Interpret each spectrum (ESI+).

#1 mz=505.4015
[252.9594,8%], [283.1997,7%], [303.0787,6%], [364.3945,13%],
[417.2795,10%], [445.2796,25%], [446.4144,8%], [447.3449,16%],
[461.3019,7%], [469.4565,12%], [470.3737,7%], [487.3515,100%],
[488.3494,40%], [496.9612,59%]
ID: Tentative composition C30H53N2O4+. A better scan would help confirm this. Eluted at 22.4 min.

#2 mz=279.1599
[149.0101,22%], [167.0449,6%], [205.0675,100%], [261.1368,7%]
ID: Ion formula C16H23O4+; adduct and structure open. A better scan would help confirm this. Some main peaks are unassigned, so the spectrum may be mixed. Eluted at 22.4 min.

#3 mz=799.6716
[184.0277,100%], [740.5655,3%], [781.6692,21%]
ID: Ion formula C46H92N2O6P+; adduct and structure open. A better scan would help confirm this. Eluted at 22.5 min.

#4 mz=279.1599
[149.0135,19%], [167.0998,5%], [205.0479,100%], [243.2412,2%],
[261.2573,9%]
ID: Ion formula C16H23O4+; adduct and structure open. A better scan would help confirm this. Some main peaks are unassigned, so the spectrum may be mixed. Eluted at 22.6 min.

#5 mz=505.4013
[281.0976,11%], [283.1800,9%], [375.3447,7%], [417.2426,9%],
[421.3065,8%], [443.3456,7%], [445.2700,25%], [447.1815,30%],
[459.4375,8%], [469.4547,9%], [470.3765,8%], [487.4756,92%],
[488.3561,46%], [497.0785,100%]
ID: Tentative composition C30H53N2O4+. A better scan would help confirm this. Eluted at 22.6 min.

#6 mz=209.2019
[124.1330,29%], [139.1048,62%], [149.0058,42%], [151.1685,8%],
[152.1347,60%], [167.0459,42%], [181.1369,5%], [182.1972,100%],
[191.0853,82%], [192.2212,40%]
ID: Ion formula C13H25N2+; adduct and structure open. A better scan would help confirm this. Eluted at 22.6 min.

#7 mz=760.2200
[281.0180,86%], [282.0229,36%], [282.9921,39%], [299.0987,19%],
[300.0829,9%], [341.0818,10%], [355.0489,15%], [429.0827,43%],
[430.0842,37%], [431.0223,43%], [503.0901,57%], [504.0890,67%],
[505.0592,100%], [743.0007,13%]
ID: Reads as siloxane background ion. A better scan would help confirm this. Eluted at 22.6 min.

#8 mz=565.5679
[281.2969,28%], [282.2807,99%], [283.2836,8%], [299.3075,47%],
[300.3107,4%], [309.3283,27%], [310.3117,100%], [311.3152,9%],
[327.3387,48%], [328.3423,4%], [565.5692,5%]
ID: Likely N-[2-(hexadecanoylamino)ethyl]octadecanamide, CCCCCCCCCCCCCCCCCC(=O)NCCNC(=O)CCCCCCCCCCCCCCC or a close isomer (C36H72N2O2, [M+H]+). Class: Fatty Acyls. Eluted at 22.6 min.
Ranked candidates for C36H72N2O2 [M+H]+: N-[2-(hexadecanoylamino)ethyl]octadecanamide, CCCCCCCCCCCCCCCCCC(=O)NCCNC(=O)CCCCCCCCCCCCCCC, p=73%; not listed, p=27%
Annotated peaks: m/z 281.2969 C18H37N2+; m/z 282.2807 C18H36NO+; m/z 299.3075 C18H39N2O+; m/z 309.3283 C20H41N2+; m/z 310.3117 C20H40NO+; m/z 327.3387 C20H43N2O+; m/z 565.5692 precursor

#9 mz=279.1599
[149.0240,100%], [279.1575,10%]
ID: Ion C16H23O4+, likely [M+H]+ of C16H22O4; structure open. Class: Benzene and substituted derivatives. Eluted at 22.7 min.
Ranked candidates for C16H22O4 [M+H]+: Dibutyl phthalate, CCCCOC(=O)c1ccccc1C(=O)OCCCC, p=30%; Diisobutyl phthalate, CC(C)COC(=O)c1ccccc1C(=O)OCC(C)C, p=5%; Octyl hydrogen phthalate, CCCCCCCCOC(=O)c1ccccc1C(=O)O, p=5%; not listed, p=60%
Annotated peaks: m/z 149.0240 C8H5O3+; m/z 279.1575 precursor

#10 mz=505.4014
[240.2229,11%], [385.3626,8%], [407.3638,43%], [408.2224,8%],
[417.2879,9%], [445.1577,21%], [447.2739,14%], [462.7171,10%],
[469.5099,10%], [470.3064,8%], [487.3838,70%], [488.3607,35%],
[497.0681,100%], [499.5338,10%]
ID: Tentative composition C30H53N2O4+. A better scan would help confirm this. Eluted at 22.7 min.

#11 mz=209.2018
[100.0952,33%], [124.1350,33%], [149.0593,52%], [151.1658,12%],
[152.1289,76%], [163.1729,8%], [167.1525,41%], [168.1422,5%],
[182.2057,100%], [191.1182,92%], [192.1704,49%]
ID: Ion formula C13H25N2+; adduct and structure open. A better scan would help confirm this. Eluted at 22.8 min.

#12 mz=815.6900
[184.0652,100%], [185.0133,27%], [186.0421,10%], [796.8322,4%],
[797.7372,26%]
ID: Tentatively the lipid SM 42:2;O2 (C47H93N2O6P, [M+H]+). The selected precursor is its M+2 isotope peak. Eluted at 23.0 min.

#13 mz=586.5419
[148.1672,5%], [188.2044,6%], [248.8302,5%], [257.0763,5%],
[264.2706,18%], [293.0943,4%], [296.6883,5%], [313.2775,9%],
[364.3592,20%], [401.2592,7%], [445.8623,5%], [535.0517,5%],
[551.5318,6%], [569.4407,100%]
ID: Tentative composition C35H72NO5+. Eluted at 23.1 min.

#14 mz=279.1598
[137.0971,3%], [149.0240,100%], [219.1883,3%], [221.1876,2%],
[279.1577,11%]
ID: [M+H]+ of C16H22O4; a weak lead is Dibutyl phthalate, CCCCOC(=O)c1ccccc1C(=O)OCCCC or something close to it. Eluted at 23.1 min.
Ranked candidates for C16H22O4 [M+H]+: Dibutyl phthalate, CCCCOC(=O)c1ccccc1C(=O)OCCCC, p=36%; Diisobutyl phthalate, CC(C)COC(=O)c1ccccc1C(=O)OCC(C)C, p=8%; Octyl hydrogen phthalate, CCCCCCCCOC(=O)c1ccccc1C(=O)O, p=5%; not listed, p=51%
Annotated peaks: m/z 149.0240 C8H5O3+; m/z 279.1577 precursor

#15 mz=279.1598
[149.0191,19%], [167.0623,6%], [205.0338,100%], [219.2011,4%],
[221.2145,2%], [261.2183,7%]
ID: Ion formula C16H23O4+; adduct and structure open. A better scan would help confirm this. Some main peaks are unassigned, so the spectrum may be mixed. Eluted at 23.3 min.

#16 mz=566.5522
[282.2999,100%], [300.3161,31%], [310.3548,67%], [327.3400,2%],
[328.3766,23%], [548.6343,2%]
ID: Ion formula C36H72NO3+; adduct and structure open. A better scan would help confirm this. Some main peaks are unassigned, so the spectrum may be mixed. Eluted at 23.4 min.

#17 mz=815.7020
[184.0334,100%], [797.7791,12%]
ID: Ion formula C47H96N2O6P+; adduct and structure open. A better scan would help confirm this. Some main peaks are unassigned, so the spectrum may be mixed. Eluted at 23.5 min.

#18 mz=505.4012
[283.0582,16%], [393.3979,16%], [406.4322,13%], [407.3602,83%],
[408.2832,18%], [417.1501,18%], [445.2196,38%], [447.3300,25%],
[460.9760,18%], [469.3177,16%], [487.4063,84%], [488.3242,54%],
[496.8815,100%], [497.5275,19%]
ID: Tentative composition C30H53N2O4+. A better scan would help confirm this. Eluted at 23.5 min.

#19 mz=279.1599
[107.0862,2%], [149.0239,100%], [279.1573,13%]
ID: Ion C16H23O4+, likely [M+H]+ of C16H22O4; structure open. Class: Benzene and substituted derivatives. Eluted at 23.7 min.
Ranked candidates for C16H22O4 [M+H]+: Dibutyl phthalate, CCCCOC(=O)c1ccccc1C(=O)OCCCC, p=30%; Diisobutyl phthalate, CC(C)COC(=O)c1ccccc1C(=O)OCC(C)C, p=5%; Octyl hydrogen phthalate, CCCCCCCCOC(=O)c1ccccc1C(=O)O, p=5%; not listed, p=60%
Annotated peaks: m/z 149.0239 C8H5O3+; m/z 279.1573 precursor

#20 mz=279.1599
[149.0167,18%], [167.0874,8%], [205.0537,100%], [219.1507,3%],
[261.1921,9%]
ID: Ion formula C16H23O4+; adduct and structure open. A better scan would help confirm this. Some main peaks are unassigned, so the spectrum may be mixed. Eluted at 23.7 min.

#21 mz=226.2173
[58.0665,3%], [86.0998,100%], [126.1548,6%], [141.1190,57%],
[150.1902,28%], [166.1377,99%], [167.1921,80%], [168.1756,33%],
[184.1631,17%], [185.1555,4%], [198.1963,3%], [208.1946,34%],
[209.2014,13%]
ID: Tentative composition C14H28NO+. A better scan would help confirm this. Eluted at 23.7 min.

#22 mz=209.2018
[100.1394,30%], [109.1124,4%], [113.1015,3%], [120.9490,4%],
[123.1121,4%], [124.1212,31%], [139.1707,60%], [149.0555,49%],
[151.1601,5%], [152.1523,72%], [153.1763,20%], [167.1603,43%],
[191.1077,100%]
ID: Ion formula C13H25N2+; adduct and structure open. A better scan would help confirm this. Eluted at 23.8 min.

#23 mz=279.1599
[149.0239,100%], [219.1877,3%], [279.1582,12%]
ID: [M+H]+ of C16H22O4; a weak lead is Dibutyl phthalate, CCCCOC(=O)c1ccccc1C(=O)OCCCC or something close to it. Class: Benzene and substituted derivatives. Eluted at 23.8 min.
Ranked candidates for C16H22O4 [M+H]+: Dibutyl phthalate, CCCCOC(=O)c1ccccc1C(=O)OCCCC, p=51%; Diisobutyl phthalate, CC(C)COC(=O)c1ccccc1C(=O)OCC(C)C, p=7%; MEHP, CCCCC(CC)COC(=O)c1ccccc1C(=O)O, p=5%; not listed, p=37%
Annotated peaks: m/z 149.0239 C8H5O3+; m/z 279.1582 precursor

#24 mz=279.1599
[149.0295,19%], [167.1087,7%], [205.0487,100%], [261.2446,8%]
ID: Ion formula C16H23O4+; adduct and structure open. A better scan would help confirm this. Some main peaks are unassigned, so the spectrum may be mixed. Eluted at 23.8 min.

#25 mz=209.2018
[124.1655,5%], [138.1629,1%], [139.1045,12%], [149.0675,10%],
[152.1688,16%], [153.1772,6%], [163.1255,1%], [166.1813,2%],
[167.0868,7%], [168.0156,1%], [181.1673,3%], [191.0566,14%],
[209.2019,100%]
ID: Tentative composition C13H25N2+. A better scan would help confirm this. Eluted at 23.9 min.

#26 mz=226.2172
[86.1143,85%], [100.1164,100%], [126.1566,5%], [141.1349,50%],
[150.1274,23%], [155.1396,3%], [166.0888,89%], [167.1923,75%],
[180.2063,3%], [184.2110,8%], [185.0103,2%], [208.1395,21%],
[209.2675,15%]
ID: Tentative composition C14H28NO+. A better scan would help confirm this. Eluted at 23.9 min.

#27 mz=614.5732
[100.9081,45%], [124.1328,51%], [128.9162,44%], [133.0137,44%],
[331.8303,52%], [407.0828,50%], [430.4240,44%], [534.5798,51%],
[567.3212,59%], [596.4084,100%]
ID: Tentative composition C37H76NO5+. A better scan would help confirm this. Eluted at 24.0 min.

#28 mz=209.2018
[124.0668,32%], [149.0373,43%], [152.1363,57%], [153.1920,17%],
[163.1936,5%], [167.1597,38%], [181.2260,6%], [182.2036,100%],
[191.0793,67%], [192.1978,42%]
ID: Tentative composition C13H25N2+. A better scan would help confirm this. Eluted at 24.1 min.

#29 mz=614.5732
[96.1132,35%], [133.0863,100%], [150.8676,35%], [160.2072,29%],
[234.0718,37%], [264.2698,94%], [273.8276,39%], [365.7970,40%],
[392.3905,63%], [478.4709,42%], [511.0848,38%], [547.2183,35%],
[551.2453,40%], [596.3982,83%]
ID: Tentative composition C37H76NO5+. A better scan would help confirm this. Eluted at 24.2 min.

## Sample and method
Mass spectrometer: LTQ Velos ETD
This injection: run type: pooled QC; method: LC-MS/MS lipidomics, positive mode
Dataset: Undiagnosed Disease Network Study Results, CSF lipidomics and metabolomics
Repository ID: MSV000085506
